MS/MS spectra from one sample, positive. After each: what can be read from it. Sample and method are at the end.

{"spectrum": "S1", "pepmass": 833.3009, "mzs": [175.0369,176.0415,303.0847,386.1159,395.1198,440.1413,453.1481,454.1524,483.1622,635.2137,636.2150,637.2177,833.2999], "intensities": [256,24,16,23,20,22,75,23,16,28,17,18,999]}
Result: Ion C42H50NaO16+, likely [M+Na]+ of C42H50O16; structure open. It comes off at 5.0 min.
Possible structures for C42H50O16 [M+Na]+ (probability): 0.22 COc1cc(C(O)C(CO)Oc2c(OC)cc(C3OCC4C(c5cc(OC)c(OC(CO)C(O)c6ccc(O)c(OC)c6)c(OC)c5)OCC34)cc2OC)ccc1O; 0.06 COc1cc(C(O)C(CO)Oc2ccc(C(O)C(CO)Oc3c(OC)cc(C4OCC5C(c6cc(OC)c(O)c(OC)c6)OCC45)cc3OC)cc2OC)ccc1O; 0.05 COc1cc(C(O)C(CO)Oc2c(OC)cc(C(O)C(CO)Oc3c(OC)cc(C4Oc5c(OC)cc(C=CCO)cc5C4CO)cc3OC)cc2OC)ccc1O; 0.04 COc1cc(C(O)C(CO)Oc2c(OC)cc(C3OCC4C(c5cc(OC)c(OC(CO)C(O)c6cccc(O)c6OC)c(OC)c5)OCC34)cc2OC)ccc1O; 0.63 other
Peak assignments: 175.0369 = C8H8NaO3+; 395.1198 = C15H23O12+; 635.2137 = C34H35O12+; 833.2999 = C42H50NaO16+ (precursor)

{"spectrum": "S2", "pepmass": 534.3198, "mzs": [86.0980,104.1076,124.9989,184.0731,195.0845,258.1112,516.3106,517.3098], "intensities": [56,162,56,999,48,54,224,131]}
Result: Probably PC 18:2, C26H48NO8P, as [M+H]+. It comes off at 5.5 min.
Peak assignments: 104.1076 = C5H14NO+; 124.9989 = C2H6O4P+; 184.0731 = C5H15NO4P+; 516.3106 = C26H47NO7P+

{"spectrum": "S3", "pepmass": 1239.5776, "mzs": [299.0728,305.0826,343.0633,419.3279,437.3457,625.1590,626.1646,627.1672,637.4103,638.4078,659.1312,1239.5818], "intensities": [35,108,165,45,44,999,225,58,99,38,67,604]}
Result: Composition C59H92NaO26+; not identified further. Some main peaks are unassigned, so the spectrum may be mixed. It comes off at 5.8 min.

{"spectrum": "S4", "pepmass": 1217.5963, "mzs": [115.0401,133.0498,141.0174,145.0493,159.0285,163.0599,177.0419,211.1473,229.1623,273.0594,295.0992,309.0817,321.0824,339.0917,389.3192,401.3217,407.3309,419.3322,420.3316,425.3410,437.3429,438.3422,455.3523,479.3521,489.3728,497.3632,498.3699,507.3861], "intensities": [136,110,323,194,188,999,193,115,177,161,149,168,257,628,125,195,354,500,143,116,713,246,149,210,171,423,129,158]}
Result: [M+H]+ of C59H92O26; a weak lead is Chakasaponins I, CC=C(C)C(=O)OC1C(OC(C)=O)C2(CO)C(O)CC3(C)C(=CCC4C5(C)CCC(OC6OC(C(=O)O)C(O)C(OC7OCC(O)C(O)C7OC7OCC(O)C(O)C7O)C6OC6OC(CO)C(O)C(O)C6O)C(C)(C)C5CCC43C)C2CC1(C)C or something close to it. It comes off at 5.8 min.
Possible structures for C59H92O26 [M+H]+ (probability): 0.13 Chakasaponins I, CC=C(C)C(=O)OC1C(OC(C)=O)C2(CO)C(O)CC3(C)C(=CCC4C5(C)CCC(OC6OC(C(=O)O)C(O)C(OC7OCC(O)C(O)C7OC7OCC(O)C(O)C7O)C6OC6OC(CO)C(O)C(O)C6O)C(C)(C)C5CCC43C)C2CC1(C)C; 0.07 CC=C(C)C(=O)OC1C(OC(C)=O)C(C)(C)CC2C3=CCC4C5(C)CCC(OC6OC(C(=O)O)C(O)C(OC7OCC(O)C(O)C7OC7OCC(O)C(O)C7O)C6OC6OC(CO)C(O)C(O)C6O)C(C)(C)C5CCC4(C)C3(C)CC(O)C21CO; 0.05 CC=C(C)C(=O)OC1C(O)C2(COC(C)=O)C(O)CC3(C)C(=CCC4C5(C)CCC(OC6OC(C(=O)O)C(O)C(OC7OCC(O)C(O)C7OC7OCC(O)C(O)C7O)C6OC6OC(CO)C(O)C(O)C6O)C(C)(C)C5CCC43C)C2CC1(C)C; 0.75 other
Peak assignments: 133.0498 = C5H9O4+; 141.0174 = C6H5O4+; 145.0493 = C6H9O4+; 159.0285 = C6H7O5+; 163.0599 = C6H11O5+; 211.1473 = C16H19+; 273.0594 = C11H13O8+; 309.0817 = C11H17O10+; 321.0824 = C12H17O10+; 339.0917 = C12H19O11+; 389.3192 = C29H41+; 401.3217 = C30H41+; 407.3309 = C29H43O+; 419.3322 = C30H43O+; 425.3410 = C29H45O2+; 437.3429 = C30H45O2+; 455.3523 = C30H47O3+; 479.3521 = C32H47O3+; 489.3728 = C34H49O2+; 497.3632 = C32H49O4+; 498.3699 = C32H50O4+•; 507.3861 = C27H55O8+

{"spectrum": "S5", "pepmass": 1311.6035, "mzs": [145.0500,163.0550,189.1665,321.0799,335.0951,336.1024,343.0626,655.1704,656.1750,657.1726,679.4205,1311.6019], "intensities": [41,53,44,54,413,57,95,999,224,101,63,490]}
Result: Ion C62H96NaO28+, likely [M+Na]+ of C62H96O28; structure open. Some main peaks are unassigned, so the spectrum may be mixed. It comes off at 6.0 min.

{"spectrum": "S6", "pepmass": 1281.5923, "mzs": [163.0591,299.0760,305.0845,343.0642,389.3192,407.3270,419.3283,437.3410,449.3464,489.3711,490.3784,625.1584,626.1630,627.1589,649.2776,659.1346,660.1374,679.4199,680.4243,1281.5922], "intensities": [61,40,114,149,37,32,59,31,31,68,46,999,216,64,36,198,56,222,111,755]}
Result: Ion formula probably C61H94NaO27+. Some main peaks are unassigned, so the spectrum may be mixed. It comes off at 6.0 min.

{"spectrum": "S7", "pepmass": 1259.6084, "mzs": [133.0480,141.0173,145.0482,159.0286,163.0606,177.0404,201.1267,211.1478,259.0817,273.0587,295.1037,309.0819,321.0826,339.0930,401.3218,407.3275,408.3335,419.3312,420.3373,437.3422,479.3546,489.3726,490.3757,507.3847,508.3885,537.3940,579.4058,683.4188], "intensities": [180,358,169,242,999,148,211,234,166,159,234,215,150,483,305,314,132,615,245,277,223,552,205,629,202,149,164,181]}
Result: Ion C61H95O27+, likely [M+H]+ of C61H94O27; structure open. Another ion of the same compound would help confirm this. It comes off at 6.0 min.
Peak assignments: 141.0173 = C6H5O4+; 145.0482 = C6H9O4+; 159.0286 = C6H7O5+; 163.0606 = C6H11O5+; 201.1267 = C14H17O+; 211.1478 = C16H19+; 259.0817 = C11H15O7+; 273.0587 = C11H13O8+; 295.1037 = C11H19O9+; 309.0819 = C11H17O10+; 321.0826 = C12H17O10+; 339.0930 = C12H19O11+; 401.3218 = C30H41+; 407.3275 = C29H43O+; 419.3312 = C30H43O+; 437.3422 = C30H45O2+; 479.3546 = C25H51O8+; 489.3726 = C34H49O2+

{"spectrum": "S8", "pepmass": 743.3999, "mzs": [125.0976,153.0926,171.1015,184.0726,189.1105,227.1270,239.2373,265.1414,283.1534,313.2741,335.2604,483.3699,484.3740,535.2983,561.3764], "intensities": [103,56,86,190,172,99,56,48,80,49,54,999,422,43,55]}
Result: A weak lead: PI 25:1;O2, C34H63O15P, [M+H]+. It comes off at 7.3 min.
Peak assignments: 171.1015 = C9H15O3+; 184.0726 = C9H12O4+•; 189.1105 = C9H17O4+; 227.1270 = C12H19O4+; 239.2373 = C16H31O+; 265.1414 = C15H21O4+; 283.1534 = C15H23O5+; 313.2741 = C19H37O3+; 483.3699 = C28H51O6+

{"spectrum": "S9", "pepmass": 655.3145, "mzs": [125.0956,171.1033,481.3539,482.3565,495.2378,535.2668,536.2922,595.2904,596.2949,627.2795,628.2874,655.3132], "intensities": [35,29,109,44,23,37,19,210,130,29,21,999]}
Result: Losses from the precursor: C2H4 to 627.2795, C2H4O2 to 595.2904. Formula: undetermined. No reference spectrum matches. It comes off at 7.4 min.

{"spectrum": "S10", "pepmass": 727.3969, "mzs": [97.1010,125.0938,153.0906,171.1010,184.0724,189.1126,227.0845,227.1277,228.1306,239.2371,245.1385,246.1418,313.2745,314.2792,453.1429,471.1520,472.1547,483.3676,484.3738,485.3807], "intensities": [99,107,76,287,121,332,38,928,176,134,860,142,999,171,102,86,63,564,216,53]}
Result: A weak lead: SQDG 25:1;O2, C34H62O14S, [M+H]+. It comes off at 7.4 min.
Peak assignments: 97.1010 = C7H13+; 153.0906 = C9H13O2+; 171.1010 = C9H15O3+; 184.0724 = C9H12O4+•; 189.1126 = C9H17O4+; 227.1277 = C12H19O4+; 239.2371 = C16H31O+; 245.1385 = C12H21O5+; 313.2745 = C19H37O3+; 453.1429 = C18H29O11S+; 471.1520 = C18H31O12S+

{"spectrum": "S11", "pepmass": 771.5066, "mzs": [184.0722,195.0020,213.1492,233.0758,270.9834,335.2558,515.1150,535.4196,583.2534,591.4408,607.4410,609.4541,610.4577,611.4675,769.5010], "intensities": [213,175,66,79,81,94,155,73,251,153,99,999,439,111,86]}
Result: Losses from the precursor: C6H10O5 to 609.4541, C6H12O6 to 591.4408. Formula: undetermined. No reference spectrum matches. It comes off at 7.4 min.

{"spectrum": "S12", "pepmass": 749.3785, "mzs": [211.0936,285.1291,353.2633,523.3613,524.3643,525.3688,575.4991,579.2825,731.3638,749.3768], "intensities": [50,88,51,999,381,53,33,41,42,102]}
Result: A weak lead: SQDG 25:1;O2, C34H62O14S, [M+Na]+. Another ion of the same compound would help confirm this. It comes off at 7.4 min.
Peak assignments: 211.0936 = C9H16NaO4+; 353.2633 = C19H38NaO4+; 731.3638 = C34H60NaO13S+; 749.3768 = C34H62NaO14S+ (precursor)

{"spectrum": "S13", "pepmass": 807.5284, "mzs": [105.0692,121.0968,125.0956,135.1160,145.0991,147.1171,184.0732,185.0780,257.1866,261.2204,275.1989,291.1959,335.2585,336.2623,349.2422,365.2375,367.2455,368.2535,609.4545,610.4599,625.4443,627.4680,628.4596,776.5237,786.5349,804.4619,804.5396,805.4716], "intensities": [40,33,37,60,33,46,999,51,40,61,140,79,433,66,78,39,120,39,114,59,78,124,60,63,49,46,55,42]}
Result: Losses from the precursor: C6H12O6 to 627.4680. Low-mass fragments fit 135.1160 C10H15+. Formula: undetermined. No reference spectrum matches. It comes off at 7.7 min.

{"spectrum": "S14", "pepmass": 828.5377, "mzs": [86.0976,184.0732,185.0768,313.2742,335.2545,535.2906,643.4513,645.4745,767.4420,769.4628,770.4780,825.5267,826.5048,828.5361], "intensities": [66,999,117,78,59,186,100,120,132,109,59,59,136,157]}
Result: Ion formula probably C44H79NO11P+. It comes off at 7.9 min.
Possible structures for C44H78NO11P [M+H]+ (probability): 0.22 CCCCCC=CCC1C(=CC2OC2CCCC(=O)OC(COC(=O)CCCCCCCCCCCCCCC)COP(=O)([O-])OCC[N+](C)(C)C)C(=O)CC1O; 0.78 other
Peak assignments: 184.0732 = C5H15NO4P+; 313.2742 = C19H37O3+; 769.4628 = C41H70O11P+; 828.5361 = C44H79NO11P+ (precursor)

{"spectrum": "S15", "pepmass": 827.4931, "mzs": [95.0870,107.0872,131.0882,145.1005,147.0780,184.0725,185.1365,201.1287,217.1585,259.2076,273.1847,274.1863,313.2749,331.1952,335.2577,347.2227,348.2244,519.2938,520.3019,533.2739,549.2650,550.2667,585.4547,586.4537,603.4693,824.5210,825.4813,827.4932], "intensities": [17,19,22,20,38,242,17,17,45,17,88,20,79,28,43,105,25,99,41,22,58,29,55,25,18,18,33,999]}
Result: Low-mass fragments fit 145.1005 C11H13+. Formula: undetermined. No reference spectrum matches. It comes off at 8.2 min.

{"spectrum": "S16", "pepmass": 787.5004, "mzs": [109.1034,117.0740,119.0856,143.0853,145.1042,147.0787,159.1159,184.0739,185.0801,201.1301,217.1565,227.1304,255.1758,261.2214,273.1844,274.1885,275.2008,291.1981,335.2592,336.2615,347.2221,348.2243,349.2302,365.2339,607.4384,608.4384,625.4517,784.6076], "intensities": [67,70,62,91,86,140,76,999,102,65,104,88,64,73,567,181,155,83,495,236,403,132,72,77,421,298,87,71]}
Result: Losses from the precursor: C6H12O6 to 607.4384. Low-mass fragments fit 159.1159 C12H15+, 143.0853 C11H11+, 119.0856 C9H11+. Formula: undetermined. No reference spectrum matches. It comes off at 8.2 min.

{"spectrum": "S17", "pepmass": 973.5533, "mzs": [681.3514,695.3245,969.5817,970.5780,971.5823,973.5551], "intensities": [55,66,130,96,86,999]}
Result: Ion formula probably C51H82NaO16+. A better scan would help confirm this. It comes off at 8.6 min.

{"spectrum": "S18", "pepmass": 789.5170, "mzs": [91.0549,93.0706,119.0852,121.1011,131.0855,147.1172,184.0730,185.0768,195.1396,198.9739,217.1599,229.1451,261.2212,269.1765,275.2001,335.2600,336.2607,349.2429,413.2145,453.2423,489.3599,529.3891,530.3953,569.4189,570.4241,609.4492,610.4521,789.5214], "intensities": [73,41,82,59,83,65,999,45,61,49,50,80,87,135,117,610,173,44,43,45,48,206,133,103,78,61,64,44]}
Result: Low-mass fragments fit 147.1172 C11H15+, 131.0855 C10H11+, 121.1011 C9H13+, 119.0852 C9H11+, 91.0549 C7H7+. Formula: undetermined. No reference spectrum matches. It comes off at 8.7 min.

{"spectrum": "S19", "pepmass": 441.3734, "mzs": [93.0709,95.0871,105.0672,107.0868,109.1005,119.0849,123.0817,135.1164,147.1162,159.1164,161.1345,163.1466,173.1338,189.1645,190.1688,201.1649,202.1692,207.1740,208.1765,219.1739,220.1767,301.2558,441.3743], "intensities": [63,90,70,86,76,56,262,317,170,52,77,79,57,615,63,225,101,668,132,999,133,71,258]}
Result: Ion C30H49O2+, likely [M+H]+ of C30H48O2; structure open. A better scan would help confirm this. It comes off at 8.9 min.
Peak assignments: 93.0709 = C7H9+; 109.1005 = C8H13+; 119.0849 = C9H11+; 135.1164 = C10H15+; 147.1162 = C11H15+; 159.1164 = C12H15+; 189.1645 = C14H21+; 207.1740 = C14H23O+; 219.1739 = C15H23O+; 441.3743 = C30H49O2+ (precursor)

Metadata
Source given for the study: food metagenome
MS platform: maXis
Study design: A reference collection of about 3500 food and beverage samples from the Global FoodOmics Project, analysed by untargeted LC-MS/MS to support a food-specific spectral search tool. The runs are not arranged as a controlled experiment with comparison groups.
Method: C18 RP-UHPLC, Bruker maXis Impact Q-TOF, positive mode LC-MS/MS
Material: food and beverage
Extract: ethanol
Dataset: Global Foodomics dataset 3500
